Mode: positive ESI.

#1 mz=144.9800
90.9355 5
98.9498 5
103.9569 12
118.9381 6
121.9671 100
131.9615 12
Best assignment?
Likely inorganic or metal-containing ion. Eluted at 7.8 min.

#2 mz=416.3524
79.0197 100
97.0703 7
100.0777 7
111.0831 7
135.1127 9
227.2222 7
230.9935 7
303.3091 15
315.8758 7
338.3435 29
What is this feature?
Best ion formula, uncertain: C27H46NO2+. This scan alone may not settle the call. Eluted at 5.3 min.
Peaks: 79.0197 C5H3O+

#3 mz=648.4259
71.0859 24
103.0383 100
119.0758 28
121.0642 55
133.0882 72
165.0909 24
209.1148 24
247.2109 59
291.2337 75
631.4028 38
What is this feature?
Best ion formula, uncertain: C33H62NO11+. This scan alone may not settle the call. Eluted at 4.1 min.
Peaks: 71.0859 C5H11+; 103.0383 C4H7O3+; 121.0642 C8H9O+; 165.0909 C10H13O2+; 209.1148 C12H17O3+; 291.2337 C19H31O2+; 631.4028 C33H59O11+

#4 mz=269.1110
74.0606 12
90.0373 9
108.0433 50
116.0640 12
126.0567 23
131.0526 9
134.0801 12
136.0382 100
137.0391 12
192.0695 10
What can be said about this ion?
Best ion formula, uncertain: C12H17N2O5+. Eluted at 1.8 min.
Peaks: 74.0606 C3H8NO+; 108.0433 C6H6NO+; 126.0567 C6H8NO2+; 134.0801 C5H12NO3+; 136.0382 C7H6NO2+
Structure candidates for C12H16N2O5 [M+H]+, most likely first: COC(=O)C(NC(=O)c1cccc(N)c1O)C(C)O (in silico), p=11%; none of these, p=89%

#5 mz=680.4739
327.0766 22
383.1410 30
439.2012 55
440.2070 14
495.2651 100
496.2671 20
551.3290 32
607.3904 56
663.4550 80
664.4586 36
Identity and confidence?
[M+NH4]+ of C42H63O4P, probably Tris(2,4-di-tert-butylphenyl)phosphate, CC(C)(C)c1ccc(OP(=O)(Oc2ccc(C(C)(C)C)cc2C(C)(C)C)Oc2ccc(C(C)(C)C)cc2C(C)(C)C)c(C(C)(C)C)c1. Likely class: Organic phosphoric acids and derivatives. Eluted at 6.9 min.
Peaks: 383.1410 C22H24O4P+; 439.2012 C26H32O4P+; 495.2651 C30H40O4P+; 551.3290 C34H48O4P+; 607.3904 C38H56O4P+; 663.4550 C42H64O4P+
Structure candidates for C42H63O4P [M+NH4]+, most likely first: Tris(2,4-di-tert-butylphenyl)phosphate, CC(C)(C)c1ccc(OP(=O)(Oc2ccc(C(C)(C)C)cc2C(C)(C)C)Oc2ccc(C(C)(C)C)cc2C(C)(C)C)c(C(C)(C)C)c1, p=84%; none of these, p=16%

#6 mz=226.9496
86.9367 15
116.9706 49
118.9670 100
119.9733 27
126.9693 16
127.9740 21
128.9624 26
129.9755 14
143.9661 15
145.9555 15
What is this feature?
Likely inorganic or metal-containing ion. This scan alone may not settle the call. Eluted at 7.8 min.

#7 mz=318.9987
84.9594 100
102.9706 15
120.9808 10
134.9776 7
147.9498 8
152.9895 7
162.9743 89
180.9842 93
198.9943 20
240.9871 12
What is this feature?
Likely inorganic or metal-containing ion. Eluted at 8.0 min.

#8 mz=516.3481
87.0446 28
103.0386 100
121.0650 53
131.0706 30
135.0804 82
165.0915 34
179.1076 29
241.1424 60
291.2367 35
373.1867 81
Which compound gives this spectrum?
Tentatively CCCCCCCCCc1ccc(OCCOCCOCCOCCOCCOCC(=O)O)cc1 or a related isomer (C27H46O8, [M+NH4]+). Eluted at 4.1 min.
Peaks: 87.0446 C4H7O2+; 103.0386 C4H7O3+; 121.0650 C8H9O+; 131.0706 C6H11O3+; 135.0804 C9H11O+; 165.0915 C10H13O2+; 179.1076 C11H15O2+; 241.1424 C13H21O4+; 373.1867 C18H29O8+
Structure candidates for C27H46O8 [M+NH4]+, most likely first: CCCCCCCCCc1ccc(OCCOCCOCCOCCOCCOCC(=O)O)cc1, p=42%; CCC(C)CCC(CC)c1ccc(OCCOCCOCCOCCOCCOCC(=O)O)cc1, p=8%; none of these, p=50%

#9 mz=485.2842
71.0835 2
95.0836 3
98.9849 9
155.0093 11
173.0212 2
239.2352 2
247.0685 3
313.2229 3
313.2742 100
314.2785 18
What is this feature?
Likely the lipid LPG 16:0 (C22H45O9P, [M+H]+). Eluted at 3.9 min.
Peaks: 98.9849 H4O4P+; 155.0093 C3H8O5P+; 313.2742 C19H37O3+

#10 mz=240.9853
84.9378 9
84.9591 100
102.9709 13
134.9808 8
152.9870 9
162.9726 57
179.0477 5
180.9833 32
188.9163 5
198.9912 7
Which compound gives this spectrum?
Likely inorganic or metal-containing ion. Eluted at 7.9 min.

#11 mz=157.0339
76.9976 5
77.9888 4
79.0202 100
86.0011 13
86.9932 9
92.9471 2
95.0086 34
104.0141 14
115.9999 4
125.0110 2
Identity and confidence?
Best ion formula, uncertain: C4H13O2S2+. This scan alone may not settle the call. Eluted at 7.9 min.
Peaks: 79.0202 C2H7OS+

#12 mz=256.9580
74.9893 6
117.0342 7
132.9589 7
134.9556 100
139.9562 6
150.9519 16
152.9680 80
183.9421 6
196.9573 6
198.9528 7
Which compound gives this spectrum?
Likely inorganic or metal-containing ion. Eluted at 8.0 min.

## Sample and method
Acquired on: Maxis II HD Bruker q-TOF
Material: methyl 2-[(3-formamido-2-hydroxybenzoyl)amino]-3-hydroxybutanoate
Run type: standard
Project: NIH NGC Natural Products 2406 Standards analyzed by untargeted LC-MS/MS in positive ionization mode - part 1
